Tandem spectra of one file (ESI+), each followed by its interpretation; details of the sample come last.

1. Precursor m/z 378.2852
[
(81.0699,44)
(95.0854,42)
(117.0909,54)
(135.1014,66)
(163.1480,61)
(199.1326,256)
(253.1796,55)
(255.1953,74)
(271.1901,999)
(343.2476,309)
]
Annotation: C19H40NO6+; most likely C19H36O6 as [M+NH4]+. No structure assigned. Much of the strong signal is not assigned to this ion. Elutes at 602 s.

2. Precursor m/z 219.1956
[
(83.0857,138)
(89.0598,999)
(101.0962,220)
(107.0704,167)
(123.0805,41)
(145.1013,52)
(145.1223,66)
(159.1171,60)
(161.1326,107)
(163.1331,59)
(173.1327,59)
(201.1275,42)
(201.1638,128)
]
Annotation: Tentatively 1-[2-(2-butoxyethoxy)ethoxy]butane, CCCCOCCOCCOCCCC or a related isomer (C12H26O3, [M+H]+). Likely class: Organooxygen compounds. Elutes at 602 s.
Annotated peaks: 163.1331 C8H19O3+ | 145.1223 C8H17O2+ | 107.0704 C4H11O3+ | 101.0962 C6H13O+ | 83.0857 C6H11+

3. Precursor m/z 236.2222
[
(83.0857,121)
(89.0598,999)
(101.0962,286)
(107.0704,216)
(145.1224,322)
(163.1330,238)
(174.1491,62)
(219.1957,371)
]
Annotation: [M+NH4]+ of C12H26O3, probably 1-[2-(2-butoxyethoxy)ethoxy]butane, CCCCOCCOCCOCCCC. Likely class: Organooxygen compounds. Elutes at 603 s.
Annotated peaks: 219.1957 C12H27O3+ | 174.1491 C9H20NO2+ | 163.1330 C8H19O3+ | 107.0704 C4H11O3+ | 101.0962 C6H13O+ | 83.0857 C6H11+
Structure candidates for C12H26O3 [M+NH4]+, most likely first: 80% 1-[2-(2-butoxyethoxy)ethoxy]butane, CCCCOCCOCCOCCCC | 20% not listed

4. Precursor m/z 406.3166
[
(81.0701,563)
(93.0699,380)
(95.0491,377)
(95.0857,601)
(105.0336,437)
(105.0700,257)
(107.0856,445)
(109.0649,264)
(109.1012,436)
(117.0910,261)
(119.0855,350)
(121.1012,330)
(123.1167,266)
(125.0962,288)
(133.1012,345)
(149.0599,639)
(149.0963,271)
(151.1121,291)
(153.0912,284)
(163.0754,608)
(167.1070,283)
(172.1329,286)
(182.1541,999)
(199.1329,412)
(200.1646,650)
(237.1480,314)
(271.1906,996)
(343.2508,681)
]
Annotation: Tentative composition C21H44NO6+. This ion alone may not settle the call. Elutes at 603 s.
Annotated peaks: 200.1646 C11H22NO2+ | 199.1329 C11H19O3+ | 182.1541 C11H20NO+ | 172.1329 C9H18NO2+ | 167.1070 C10H15O2+ | 163.0754 C10H11O2+ | 153.0912 C9H13O2+ | 151.1121 C10H15O+ | 149.0963 C10H13O+ | 149.0599 C9H9O2+ | 133.1012 C10H13+ | 125.0962 C8H13O+ | 123.1167 C9H15+ | 121.1012 C9H13+ | 119.0855 C9H11+ | 117.0910 C6H13O2+ | 109.1012 C8H13+ | 109.0649 C7H9O+ | 107.0856 C8H11+ | 105.0700 C8H9+ | 105.0336 C7H5O+ | 95.0857 C7H11+ | 95.0491 C6H7O+ | 93.0699 C7H9+ | 81.0701 C6H9+

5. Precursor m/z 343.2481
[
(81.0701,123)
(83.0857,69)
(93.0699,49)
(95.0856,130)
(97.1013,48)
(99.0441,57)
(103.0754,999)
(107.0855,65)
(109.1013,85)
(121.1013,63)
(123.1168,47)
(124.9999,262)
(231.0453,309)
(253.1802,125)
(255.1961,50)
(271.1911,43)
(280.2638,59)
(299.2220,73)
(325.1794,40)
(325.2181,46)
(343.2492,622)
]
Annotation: Tentative composition C19H35O5+. Elutes at 603 s.
Annotated peaks: 343.2492 C19H35O5+ precursor | 299.2220 C17H31O4+ | 271.1911 C15H27O4+ | 255.1961 C15H27O3+ | 253.1802 C15H25O3+ | 123.1168 C9H15+ | 121.1013 C9H13+ | 109.1013 C8H13+ | 107.0855 C8H11+ | 103.0754 C5H11O2+ | 99.0441 C5H7O2+ | 97.1013 C7H13+ | 95.0856 C7H11+ | 93.0699 C7H9+ | 83.0857 C6H11+ | 81.0701 C6H9+

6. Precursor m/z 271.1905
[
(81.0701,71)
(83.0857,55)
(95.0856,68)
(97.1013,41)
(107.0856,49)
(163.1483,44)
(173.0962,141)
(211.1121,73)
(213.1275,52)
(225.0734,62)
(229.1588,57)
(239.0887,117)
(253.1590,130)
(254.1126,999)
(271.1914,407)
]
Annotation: Composition C15H27O4+; not identified further. This scan alone may not settle the call. Elutes at 603 s.

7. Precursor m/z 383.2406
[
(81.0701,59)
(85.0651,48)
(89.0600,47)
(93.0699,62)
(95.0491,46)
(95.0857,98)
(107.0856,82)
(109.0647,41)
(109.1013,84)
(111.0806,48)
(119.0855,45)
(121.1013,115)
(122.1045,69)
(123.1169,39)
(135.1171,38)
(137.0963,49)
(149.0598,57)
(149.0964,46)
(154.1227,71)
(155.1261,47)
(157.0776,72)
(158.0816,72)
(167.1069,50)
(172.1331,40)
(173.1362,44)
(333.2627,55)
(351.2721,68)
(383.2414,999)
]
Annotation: C19H36NaO6+; most likely C19H36O6 as [M+Na]+. No structure assigned. This ion alone may not settle the call. Elutes at 604 s.
Annotated peaks: 383.2414 C19H36NaO6+ precursor | 167.1069 C10H15O2+ | 149.0964 C10H13O+ | 149.0598 C9H9O2+ | 137.0963 C9H13O+ | 135.1171 C10H15+ | 123.1169 C9H15+ | 121.1013 C9H13+ | 119.0855 C9H11+ | 111.0806 C7H11O+ | 109.1013 C8H13+ | 109.0647 C7H9O+ | 107.0856 C8H11+ | 95.0857 C7H11+ | 95.0491 C6H7O+ | 93.0699 C7H9+ | 89.0600 C4H9O2+ | 85.0651 C5H9O+ | 81.0701 C6H9+

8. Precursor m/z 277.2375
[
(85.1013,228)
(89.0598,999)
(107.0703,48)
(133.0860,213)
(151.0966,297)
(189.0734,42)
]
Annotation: [M+H]+ of C15H32O4, probably 2-[2-(2-nonoxyethoxy)ethoxy]ethanol, CCCCCCCCCOCCOCCOCCO. Likely class: Organooxygen compounds. Elutes at 605 s.
Annotated peaks: 151.0966 C6H15O4+ | 107.0703 C4H11O3+ | 85.1013 C6H13+
Structure candidates for C15H32O4 [M+H]+, most likely first: 74% 2-[2-(2-nonoxyethoxy)ethoxy]ethanol, CCCCCCCCCOCCOCCOCCO | 3% 2-[2-[2-(2-methyloctoxy)ethoxy]ethoxy]ethanol, CCCCCCC(C)COCCOCCOCCO | 23% not listed

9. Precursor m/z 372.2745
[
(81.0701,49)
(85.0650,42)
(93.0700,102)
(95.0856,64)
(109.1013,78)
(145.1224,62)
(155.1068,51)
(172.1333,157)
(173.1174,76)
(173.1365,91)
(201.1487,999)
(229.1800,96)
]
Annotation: Tentative composition C20H38NO5+. Elutes at 606 s.
Annotated peaks: 229.1800 C13H25O3+ | 201.1487 C11H21O3+ | 173.1174 C9H17O3+ | 172.1333 C9H18NO2+ | 155.1068 C9H15O2+ | 145.1224 C8H17O2+ | 109.1013 C8H13+ | 95.0856 C7H11+ | 93.0700 C7H9+ | 85.0650 C5H9O+ | 81.0701 C6H9+

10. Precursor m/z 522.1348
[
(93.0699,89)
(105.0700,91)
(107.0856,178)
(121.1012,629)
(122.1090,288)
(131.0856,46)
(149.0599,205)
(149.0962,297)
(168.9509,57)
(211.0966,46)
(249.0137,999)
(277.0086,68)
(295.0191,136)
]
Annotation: Small ions: 149.0962 C10H13O+, 121.1012 C9H13+, 107.0856 C8H11+, 105.0700 C8H9+, 93.0699 C7H9+. Elutes at 607 s.

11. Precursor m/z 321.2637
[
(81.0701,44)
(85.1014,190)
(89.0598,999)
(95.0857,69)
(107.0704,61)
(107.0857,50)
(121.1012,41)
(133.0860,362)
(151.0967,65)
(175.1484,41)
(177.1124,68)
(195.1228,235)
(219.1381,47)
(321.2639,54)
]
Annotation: Tentatively 2-[2-[2-(2-nonoxyethoxy)ethoxy]ethoxy]ethanol, CCCCCCCCCOCCOCCOCCOCCO or a related isomer (C17H36O5, [M+H]+). Likely class: Organooxygen compounds. Elutes at 607 s.
Annotated peaks: 321.2639 C17H37O5+ precursor | 195.1228 C8H19O5+ | 175.1484 C13H19+ | 151.0967 C6H15O4+ | 121.1012 C9H13+ | 107.0857 C8H11+ | 107.0704 C4H11O3+ | 95.0857 C7H11+ | 85.1014 C6H13+ | 81.0701 C6H9+
Structure candidates for C17H36O5 [M+H]+, most likely first: 20% 2-[2-[2-(2-nonoxyethoxy)ethoxy]ethoxy]ethanol, CCCCCCCCCOCCOCCOCCOCCO | 80% not listed

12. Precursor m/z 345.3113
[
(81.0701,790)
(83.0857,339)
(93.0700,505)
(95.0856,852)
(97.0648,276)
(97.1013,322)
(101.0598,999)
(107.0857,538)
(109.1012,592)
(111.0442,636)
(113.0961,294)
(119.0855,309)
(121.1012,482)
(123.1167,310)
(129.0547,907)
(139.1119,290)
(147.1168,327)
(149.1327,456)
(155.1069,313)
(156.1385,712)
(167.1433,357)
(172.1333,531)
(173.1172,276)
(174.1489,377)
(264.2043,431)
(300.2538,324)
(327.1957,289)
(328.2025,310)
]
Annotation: Tentative composition C19H41N2O3+. This ion alone may not settle the call. Elutes at 607 s.
Annotated peaks: 300.2538 C17H34NO3+ | 174.1489 C9H20NO2+ | 173.1172 C9H17O3+ | 172.1333 C9H18NO2+ | 167.1433 C11H19O+ | 156.1385 C9H18NO+ | 155.1069 C9H15O2+ | 149.1327 C11H17+ | 147.1168 C11H15+ | 139.1119 C9H15O+ | 129.0547 C6H9O3+ | 123.1167 C9H15+ | 121.1012 C9H13+ | 119.0855 C9H11+ | 113.0961 C7H13O+ | 111.0442 C6H7O2+ | 109.1012 C8H13+ | 107.0857 C8H11+ | 101.0598 C5H9O2+ | 97.1013 C7H13+ | 97.0648 C6H9O+ | 95.0856 C7H11+ | 93.0700 C7H9+ | 83.0857 C6H11+ | 81.0701 C6H9+

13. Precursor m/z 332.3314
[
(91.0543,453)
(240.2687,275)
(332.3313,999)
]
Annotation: [M]+ of C23H42N: Benzyl-dimethyl-tetradecylammonium, CCCCCCCCCCCCCC[N+](C)(C)Cc1ccccc1, or an isomer much like it. Likely class: Benzene and substituted derivatives. Elutes at 607 s.
Annotated peaks: 332.3313 C23H42N+ precursor | 240.2687 C16H34N+ | 91.0543 C7H7+
Structure candidates for C23H42N [M]+, most likely first: 97% Benzyl-dimethyl-tetradecylammonium, CCCCCCCCCCCCCC[N+](C)(C)Cc1ccccc1 | 3% not listed

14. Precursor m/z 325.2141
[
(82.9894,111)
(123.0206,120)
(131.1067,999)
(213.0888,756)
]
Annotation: Tentative composition C15H34O5P+. Elutes at 608 s.
Annotated peaks: 213.0888 C7H18O5P+ | 131.1067 C7H15O2+ | 123.0206 C3H8O3P+ | 82.9894 H4O3P+

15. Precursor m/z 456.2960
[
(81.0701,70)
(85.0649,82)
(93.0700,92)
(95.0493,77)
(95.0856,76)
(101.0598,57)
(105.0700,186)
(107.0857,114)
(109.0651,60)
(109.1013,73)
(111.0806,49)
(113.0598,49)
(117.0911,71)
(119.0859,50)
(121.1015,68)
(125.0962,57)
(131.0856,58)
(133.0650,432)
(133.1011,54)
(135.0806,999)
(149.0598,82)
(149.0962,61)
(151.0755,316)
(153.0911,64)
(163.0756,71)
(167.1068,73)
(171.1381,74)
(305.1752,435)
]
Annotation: C24H42NO7+; most likely C24H38O7 as [M+NH4]+. No structure assigned. This scan alone may not settle the call. Elutes at 608 s.
Annotated peaks: 171.1381 C10H19O2+ | 167.1068 C10H15O2+ | 163.0756 C10H11O2+ | 153.0911 C9H13O2+ | 151.0755 C9H11O2+ | 149.0962 C10H13O+ | 149.0598 C9H9O2+ | 135.0806 C9H11O+ | 133.1011 C10H13+ | 133.0650 C9H9O+ | 131.0856 C10H11+ | 125.0962 C8H13O+ | 121.1015 C9H13+ | 119.0859 C9H11+ | 117.0911 C6H13O2+ | 113.0598 C6H9O2+ | 111.0806 C7H11O+ | 109.1013 C8H13+ | 109.0651 C7H9O+ | 107.0857 C8H11+ | 105.0700 C8H9+ | 101.0598 C5H9O2+ | 95.0856 C7H11+ | 95.0493 C6H7O+ | 93.0700 C7H9+ | 85.0649 C5H9O+ | 81.0701 C6H9+

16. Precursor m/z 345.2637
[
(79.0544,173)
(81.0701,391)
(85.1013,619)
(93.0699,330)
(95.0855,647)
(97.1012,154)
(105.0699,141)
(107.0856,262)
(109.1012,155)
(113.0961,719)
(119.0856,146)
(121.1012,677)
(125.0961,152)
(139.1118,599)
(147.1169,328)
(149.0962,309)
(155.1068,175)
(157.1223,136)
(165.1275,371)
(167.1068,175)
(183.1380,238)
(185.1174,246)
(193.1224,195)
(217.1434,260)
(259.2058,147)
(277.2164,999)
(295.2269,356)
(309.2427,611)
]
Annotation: Tentatively the lipid FA 18:1;O3 methyl ester (C19H36O5, [M+H]+). Elutes at 609 s.
Annotated peaks: 309.2427 C19H33O3+ | 295.2269 C18H31O3+ | 277.2164 C18H29O2+ | 259.2058 C18H27O+ | 217.1434 C11H21O4+ | 185.1174 C10H17O3+ | 183.1380 C11H19O2+ | 167.1068 C10H15O2+ | 165.1275 C11H17O+ | 157.1223 C9H17O2+ | 155.1068 C9H15O2+ | 149.0962 C10H13O+ | 147.1169 C11H15+ | 139.1118 C9H15O+ | 125.0961 C8H13O+ | 121.1012 C9H13+ | 119.0856 C9H11+ | 113.0961 C7H13O+ | 109.1012 C8H13+ | 107.0856 C8H11+ | 105.0699 C8H9+ | 97.1012 C7H13+ | 95.0855 C7H11+ | 93.0699 C7H9+ | 85.1013 C6H13+ | 81.0701 C6H9+ | 79.0544 C6H7+

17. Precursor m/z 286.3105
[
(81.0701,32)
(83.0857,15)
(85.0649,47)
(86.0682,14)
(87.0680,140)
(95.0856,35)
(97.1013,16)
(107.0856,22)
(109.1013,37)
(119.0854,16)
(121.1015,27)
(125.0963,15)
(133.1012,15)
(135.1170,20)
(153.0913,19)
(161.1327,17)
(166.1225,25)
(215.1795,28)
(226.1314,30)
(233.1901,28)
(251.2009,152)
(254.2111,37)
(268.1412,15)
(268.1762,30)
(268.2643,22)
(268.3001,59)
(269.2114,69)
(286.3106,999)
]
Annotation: Tentative composition C18H40NO+. Elutes at 609 s.

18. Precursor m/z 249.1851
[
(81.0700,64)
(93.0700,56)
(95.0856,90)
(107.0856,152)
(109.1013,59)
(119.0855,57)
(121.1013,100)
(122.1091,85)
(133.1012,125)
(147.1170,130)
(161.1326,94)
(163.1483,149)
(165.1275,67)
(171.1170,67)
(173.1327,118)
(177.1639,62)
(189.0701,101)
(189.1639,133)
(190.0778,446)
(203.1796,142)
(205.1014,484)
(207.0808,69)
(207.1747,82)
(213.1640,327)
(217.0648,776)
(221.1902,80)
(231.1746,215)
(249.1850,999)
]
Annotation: Composition C16H25O2+; not identified further. Elutes at 609 s.
Annotated peaks: 249.1850 C16H25O2+ precursor | 231.1746 C16H23O+ | 221.1902 C15H25O+ | 213.1640 C16H21+ | 207.1747 C14H23O+ | 203.1796 C15H23+ | 189.1639 C14H21+ | 177.1639 C13H21+ | 173.1327 C13H17+ | 171.1170 C13H15+ | 165.1275 C11H17O+ | 163.1483 C12H19+ | 161.1326 C12H17+ | 147.1170 C11H15+ | 133.1012 C10H13+ | 121.1013 C9H13+ | 119.0855 C9H11+ | 109.1013 C8H13+ | 107.0856 C8H11+ | 95.0856 C7H11+ | 93.0700 C7H9+ | 81.0700 C6H9+

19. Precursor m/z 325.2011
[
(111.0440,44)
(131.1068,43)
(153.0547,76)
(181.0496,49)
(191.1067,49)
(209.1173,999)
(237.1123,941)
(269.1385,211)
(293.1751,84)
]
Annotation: C18H29O5+; most likely C18H28O5 as [M+H]+. No structure assigned. Elutes at 610 s.
Annotated peaks: 293.1751 C17H25O4+ | 269.1385 C14H21O5+ | 237.1123 C13H17O4+ | 209.1173 C12H17O3+ | 191.1067 C12H15O2+ | 181.0496 C9H9O4+ | 153.0547 C8H9O3+ | 131.1068 C7H15O2+ | 111.0440 C6H7O2+

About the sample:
Source given for the study: environmental samples
Acquired on: Q Exactive
Study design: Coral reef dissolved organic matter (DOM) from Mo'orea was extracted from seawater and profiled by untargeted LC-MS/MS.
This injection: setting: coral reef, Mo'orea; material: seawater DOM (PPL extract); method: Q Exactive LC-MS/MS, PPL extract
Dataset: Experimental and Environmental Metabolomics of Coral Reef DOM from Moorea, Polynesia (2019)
